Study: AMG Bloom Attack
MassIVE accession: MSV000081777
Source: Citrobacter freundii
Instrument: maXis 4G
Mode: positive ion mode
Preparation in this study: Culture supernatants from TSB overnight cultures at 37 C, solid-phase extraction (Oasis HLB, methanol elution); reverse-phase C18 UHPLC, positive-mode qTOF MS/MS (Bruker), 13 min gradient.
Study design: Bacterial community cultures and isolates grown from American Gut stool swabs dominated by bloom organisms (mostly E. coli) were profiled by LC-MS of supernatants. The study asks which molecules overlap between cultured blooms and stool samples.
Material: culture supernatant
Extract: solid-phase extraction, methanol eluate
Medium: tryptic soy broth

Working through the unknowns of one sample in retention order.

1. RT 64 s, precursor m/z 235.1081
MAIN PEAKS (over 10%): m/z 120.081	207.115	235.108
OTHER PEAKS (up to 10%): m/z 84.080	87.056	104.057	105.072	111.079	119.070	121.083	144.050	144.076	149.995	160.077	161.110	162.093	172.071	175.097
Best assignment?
Tentatively CYCLO(-PHE-SER), O=C1NC(Cc2ccccc2)C(=O)NC1CO or a related isomer (C12H14N2O3, [M+H]+). This scan alone may not settle the call. Estimated probability 0.69.
Chance of each structure for C12H14N2O3 [M+H]+: CYCLO(-PHE-SER), O=C1NC(Cc2ccccc2)C(=O)NC1CO (69%); not listed (31%)
Peaks: 235.108 C12H15N2O3+ precursor; 160.077 C10H10NO+ (loss of C2H5NO2); 120.081 C8H10N+; 119.070 C5H11O3+; 87.056 C3H7N2O+

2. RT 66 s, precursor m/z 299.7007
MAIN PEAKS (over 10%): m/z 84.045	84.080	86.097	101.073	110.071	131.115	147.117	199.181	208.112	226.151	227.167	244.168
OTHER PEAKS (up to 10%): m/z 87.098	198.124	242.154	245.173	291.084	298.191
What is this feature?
Small ions: 86.097 C5H12N+, 84.080 C5H10N+, 84.045 C4H6NO+. Often a marker: 86.097 (leucine or isoleucine immonium), 84.080 (lysine or pipecolate immonium); isomers are possible. Formula: undetermined. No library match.

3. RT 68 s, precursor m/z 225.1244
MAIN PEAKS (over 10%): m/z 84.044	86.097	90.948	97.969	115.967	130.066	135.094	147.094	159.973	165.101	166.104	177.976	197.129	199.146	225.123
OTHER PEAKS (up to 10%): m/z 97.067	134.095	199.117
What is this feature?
Ion formula probably C11H17N2O3+. Estimated probability 0.80.
Chance of each structure for C11H18N2O4 [M+H-H2O]+: Pyroglutamylleucine, CC(C)CC(NC(=O)C1CCC(=O)N1)C(=O)O (14%); PyroglutamylIsoleucine, CCC(C)C(NC(=O)C1CCC(=O)N1)C(=O)O (4%); not listed (82%)
Peaks: 225.123 C11H17N2O3+ precursor; 197.129 C10H17N2O2+ (loss of CO); 165.101 C9H13N2O+ (loss of C2H4O2); 134.095 C9H12N+ (loss of C2H5NO3); 130.066 C9H8N+ (loss of C2H9NO3); 86.097 C5H12N+; 84.044 C4H6NO+

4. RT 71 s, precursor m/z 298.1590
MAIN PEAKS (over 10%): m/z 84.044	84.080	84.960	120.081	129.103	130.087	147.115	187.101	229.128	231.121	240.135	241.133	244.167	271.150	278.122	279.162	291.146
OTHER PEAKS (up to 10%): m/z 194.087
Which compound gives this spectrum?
Small ions: 130.087 C6H12NO2+, 120.081 C8H10N+, 84.080 C5H10N+. Often a marker: 120.081 (phenylalanine immonium), 84.080 (lysine or pipecolate immonium); isomers are possible. Candidate ion formulas, none certain: C14H24N3O2S+ 0.10. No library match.

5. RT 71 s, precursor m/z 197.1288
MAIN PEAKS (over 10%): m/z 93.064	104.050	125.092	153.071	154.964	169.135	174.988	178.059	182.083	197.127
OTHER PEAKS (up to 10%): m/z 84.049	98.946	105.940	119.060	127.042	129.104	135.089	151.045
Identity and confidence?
Ion formula probably C10H17N2O2+. This scan alone may not settle the call.

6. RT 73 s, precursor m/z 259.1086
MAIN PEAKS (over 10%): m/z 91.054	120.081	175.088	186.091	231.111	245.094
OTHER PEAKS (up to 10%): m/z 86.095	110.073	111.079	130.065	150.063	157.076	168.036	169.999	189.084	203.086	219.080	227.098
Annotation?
Ion C14H15N2O3+, likely [M+H]+ of C14H14N2O3; structure open. This scan alone may not settle the call. Estimated probability 0.70.
Peaks: 245.094 C13H13N2O3+ (loss of CH2); 231.111 C13H15N2O2+ (loss of CO); 186.091 C12H12NO+ (loss of C2H3NO2); 157.076 C10H9N2+; 130.065 C9H8N+; 120.081 C8H10N+; 111.079 C7H11O+; 91.054 C7H7+

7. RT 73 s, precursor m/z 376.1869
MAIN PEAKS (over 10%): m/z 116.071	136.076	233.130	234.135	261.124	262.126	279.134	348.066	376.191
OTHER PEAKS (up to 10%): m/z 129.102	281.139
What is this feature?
[M+H]+ of C19H25N3O5; probably Pro-Tyr-Pro, O=C(NC(Cc1ccc(O)cc1)C(=O)N1CCCC1C(=O)O)C1CCCN1 or a near isomer. Estimated probability 0.72.
Chance of each structure for C19H25N3O5 [M+H]+: Pro-Tyr-Pro, O=C(NC(Cc1ccc(O)cc1)C(=O)N1CCCC1C(=O)O)C1CCCN1 (72%); not listed (28%)
Peaks: 279.134 C14H19N2O4+ (loss of C5H7NO); 261.124 C14H17N2O3+; 136.076 C8H10NO+; 116.071 C5H10NO2+

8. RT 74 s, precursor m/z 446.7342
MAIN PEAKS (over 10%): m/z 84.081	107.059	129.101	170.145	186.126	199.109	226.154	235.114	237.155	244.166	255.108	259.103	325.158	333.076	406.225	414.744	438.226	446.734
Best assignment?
Small ions: 84.081 C5H10N+. Often a marker: 84.081 (lysine or pipecolate immonium); isomers are possible. Formula: undetermined. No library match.

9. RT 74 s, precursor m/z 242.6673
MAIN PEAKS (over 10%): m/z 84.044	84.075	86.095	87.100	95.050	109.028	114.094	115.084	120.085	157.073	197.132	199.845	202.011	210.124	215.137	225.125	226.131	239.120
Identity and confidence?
Formula: undetermined. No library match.

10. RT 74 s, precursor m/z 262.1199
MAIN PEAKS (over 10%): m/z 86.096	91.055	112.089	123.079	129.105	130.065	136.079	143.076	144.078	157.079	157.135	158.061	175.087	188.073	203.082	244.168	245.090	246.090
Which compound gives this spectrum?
Ion C13H16N3O3+, likely [M+H]+ of C13H15N3O3; structure open. Estimated probability 0.74.
Chance of each structure for C13H15N3O3 [M+H]+: Glycyl-tryptophan, NCC(=O)NC(Cc1c[nH]c2ccccc12)C(=O)O (24%); Trp-gly, NC(Cc1c[nH]c2ccccc12)C(=O)NCC(=O)O (6%); not listed (70%)
Peaks: 245.090 C13H13N2O3+ (loss of NH3); 203.082 C11H11N2O2+ (loss of C2H5NO); 175.087 C10H11N2O+ (loss of C3H5NO2); 158.061 C10H8NO+; 130.065 C9H8N+; 123.079 C8H11O+; 91.055 C7H7+; 86.096 C5H12N+

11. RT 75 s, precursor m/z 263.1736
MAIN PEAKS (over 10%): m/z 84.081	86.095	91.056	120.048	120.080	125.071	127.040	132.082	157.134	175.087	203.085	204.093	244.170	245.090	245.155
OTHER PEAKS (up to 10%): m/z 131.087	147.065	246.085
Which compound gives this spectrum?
Small ions: 86.095 C5H12N+, 84.081 C5H10N+. Often a marker: 86.095 (leucine or isoleucine immonium), 84.081 (lysine or pipecolate immonium); isomers are possible. Formula: undetermined. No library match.

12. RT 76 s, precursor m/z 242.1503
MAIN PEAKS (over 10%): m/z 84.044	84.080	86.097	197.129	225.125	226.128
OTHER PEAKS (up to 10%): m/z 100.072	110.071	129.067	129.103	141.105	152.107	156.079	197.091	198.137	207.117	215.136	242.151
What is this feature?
Tentatively CC(C)CC1NC(=O)C(CCC(N)=O)NC1=O or a related isomer (C11H19N3O3, [M+H]+). Class: Carboxylic acids and derivatives. Estimated probability 0.60.
Chance of each structure for C11H19N3O3 [M+H]+: CC(C)CC1NC(=O)C(CCC(N)=O)NC1=O (60%); 3-(5-butan-2-yl-3,6-dioxopiperazin-2-yl)propanamide, CCC(C)C1NC(=O)C(CCC(N)=O)NC1=O (in silico) (3%); not listed (37%)
Peaks: 242.151 C11H20N3O3+ precursor; 225.125 C11H17N2O3+ (loss of NH3); 215.136 C10H19N2O3+ (loss of HCN); 197.129 C10H17N2O2+ (loss of CH3NO); 152.107 C9H14NO+ (loss of C2H6N2O2); 129.103 C6H13N2O+; 129.067 C5H9N2O2+; 110.071 C5H8N3+; 86.097 C5H12N+; 84.080 C5H10N+; 84.044 C4H6NO+

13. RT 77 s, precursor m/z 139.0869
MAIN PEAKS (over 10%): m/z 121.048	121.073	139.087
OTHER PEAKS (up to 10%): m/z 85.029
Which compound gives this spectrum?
Ion formula probably C7H11N2O+.

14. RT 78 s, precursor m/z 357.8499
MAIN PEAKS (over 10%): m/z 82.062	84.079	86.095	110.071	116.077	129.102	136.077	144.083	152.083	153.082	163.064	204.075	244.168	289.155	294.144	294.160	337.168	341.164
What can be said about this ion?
Small ions: 86.095 C5H12N+, 84.079 C5H10N+. Often a marker: 86.095 (leucine or isoleucine immonium), 84.079 (lysine or pipecolate immonium); isomers are possible. Formula: undetermined. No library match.

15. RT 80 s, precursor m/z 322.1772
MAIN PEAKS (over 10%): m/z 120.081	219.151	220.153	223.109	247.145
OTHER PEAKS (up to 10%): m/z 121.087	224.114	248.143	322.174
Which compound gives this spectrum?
[M+H]+ of C16H23N3O4; probably Val-Phe-Gly, CC(C)C(N)C(=O)NC(Cc1ccccc1)C(=O)NCC(=O)O or a near isomer. Estimated probability 0.79.
Chance of each structure for C16H23N3O4 [M+H]+: Val-Phe-Gly, CC(C)C(N)C(=O)NC(Cc1ccccc1)C(=O)NCC(=O)O (79%); not listed (21%)
Peaks: 322.174 C16H24N3O4+ precursor; 247.145 C14H19N2O2+ (loss of C2H5NO2); 223.109 C11H15N2O3+ (loss of C5H9NO); 219.151 C13H19N2O+; 120.081 C8H10N+

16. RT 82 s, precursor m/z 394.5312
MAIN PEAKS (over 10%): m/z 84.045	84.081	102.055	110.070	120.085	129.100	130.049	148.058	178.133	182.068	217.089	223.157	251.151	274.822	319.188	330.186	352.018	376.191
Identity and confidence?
Small ions: 102.055 C4H8NO2+, 84.081 C5H10N+, 84.045 C4H6NO+. Often a marker: 84.081 (lysine or pipecolate immonium), 84.045 (glutamate or glutamine fragment); isomers are possible. Formula: undetermined. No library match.

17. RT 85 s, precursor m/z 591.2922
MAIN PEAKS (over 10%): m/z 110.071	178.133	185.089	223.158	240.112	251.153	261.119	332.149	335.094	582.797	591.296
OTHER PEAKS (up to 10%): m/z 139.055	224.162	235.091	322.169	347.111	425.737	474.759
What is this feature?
Formula: undetermined. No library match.

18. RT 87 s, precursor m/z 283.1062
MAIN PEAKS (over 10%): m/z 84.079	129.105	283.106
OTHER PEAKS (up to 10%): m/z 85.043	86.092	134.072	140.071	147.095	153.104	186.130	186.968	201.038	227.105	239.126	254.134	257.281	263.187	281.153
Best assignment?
The ion is C14H16N2NaO3+. This ion alone may not settle the call.

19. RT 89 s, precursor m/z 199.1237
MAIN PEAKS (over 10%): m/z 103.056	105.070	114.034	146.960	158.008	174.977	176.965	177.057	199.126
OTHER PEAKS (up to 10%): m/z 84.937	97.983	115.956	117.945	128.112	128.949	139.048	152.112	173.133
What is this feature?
Ion C13H15N2+, likely [M+H]+ of C13H14N2; structure open. This scan alone may not settle the call. Estimated probability 0.78.
Peaks: 105.070 C8H9+ (loss of C5H6N2); 103.056 C8H7+ (loss of C5H8N2)

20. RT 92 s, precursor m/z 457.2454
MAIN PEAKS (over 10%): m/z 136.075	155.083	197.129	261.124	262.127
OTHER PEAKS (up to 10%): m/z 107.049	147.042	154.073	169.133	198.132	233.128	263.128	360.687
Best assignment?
Tentatively Mabetailiamide, CC(C)C1NC(=O)C2CCCN2C(=O)C(Cc2ccc(O)cc2)NC(=O)C2CCCN2C1=O or a related isomer (C24H32N4O5, [M+H]+). Estimated probability 0.59.
Chance of each structure for C24H32N4O5 [M+H]+: Mabetailiamide, CC(C)C1NC(=O)C2CCCN2C(=O)C(Cc2ccc(O)cc2)NC(=O)C2CCCN2C1=O (59%); not listed (41%)
Peaks: 197.129 C10H17N2O2+; 169.133 C9H17N2O+; 155.083 C7H11N2O2+; 136.075 C8H10NO+; 107.049 C7H7O+

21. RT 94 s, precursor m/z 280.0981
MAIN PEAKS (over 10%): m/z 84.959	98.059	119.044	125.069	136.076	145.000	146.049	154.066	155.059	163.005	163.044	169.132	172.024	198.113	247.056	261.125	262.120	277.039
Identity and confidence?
Formula: undetermined. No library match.

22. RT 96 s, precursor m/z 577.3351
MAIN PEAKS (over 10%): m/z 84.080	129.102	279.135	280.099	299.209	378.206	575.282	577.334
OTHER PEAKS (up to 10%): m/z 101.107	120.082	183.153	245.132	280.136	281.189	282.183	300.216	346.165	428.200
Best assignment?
Ion C28H45N6O7+, likely [M+H]+ of C28H44N6O7; structure open. Estimated probability 0.75.
Peaks: 577.334 C28H45N6O7+ precursor; 346.165 C19H24NO5+; 281.189 C20H25O+; 245.132 C19H17+; 129.102 C6H13N2O+; 120.082 C8H10N+; 101.107 C5H13N2+; 84.080 C5H10N+

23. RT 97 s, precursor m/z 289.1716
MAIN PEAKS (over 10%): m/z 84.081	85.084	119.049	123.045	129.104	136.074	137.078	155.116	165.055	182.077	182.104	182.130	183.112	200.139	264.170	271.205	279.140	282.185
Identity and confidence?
Small ions: 84.081 C5H10N+. Often a marker: 84.081 (lysine or pipecolate immonium); isomers are possible. Formula: undetermined. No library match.

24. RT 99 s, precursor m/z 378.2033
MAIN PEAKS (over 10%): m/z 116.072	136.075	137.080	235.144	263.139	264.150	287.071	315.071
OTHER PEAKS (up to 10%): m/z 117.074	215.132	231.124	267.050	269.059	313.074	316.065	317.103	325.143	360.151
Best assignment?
Ion formula probably C19H28N3O5+. Class: Carboxylic acids and derivatives. Estimated probability 0.58.
Chance of each structure for C19H27N3O5 [M+H]+: Val-Tyr-Pro, CC(C)C(N)C(=O)NC(Cc1ccc(O)cc1)C(=O)N1CCCC1C(=O)O (20%); Tyr-Val-Pro, CC(C)C(NC(=O)C(N)Cc1ccc(O)cc1)C(=O)N1CCCC1C(=O)O (15%); not listed (65%)
Peaks: 264.150 C17H18N3+; 263.139 C14H19N2O3+; 235.144 C13H19N2O2+; 231.124 C11H19O5+; 136.075 C8H10NO+

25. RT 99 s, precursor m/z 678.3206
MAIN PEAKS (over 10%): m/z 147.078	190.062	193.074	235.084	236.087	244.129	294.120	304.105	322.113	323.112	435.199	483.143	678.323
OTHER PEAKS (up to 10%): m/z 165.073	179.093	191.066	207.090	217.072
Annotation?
Ion formula probably C29H44N9O10+. Estimated probability 0.84.
Peaks: 678.323 C29H44N9O10+ precursor; 483.143 C18H23N6O10+; 207.090 C14H11N2+; 193.074 C13H9N2+; 147.078 C5H11N2O3+
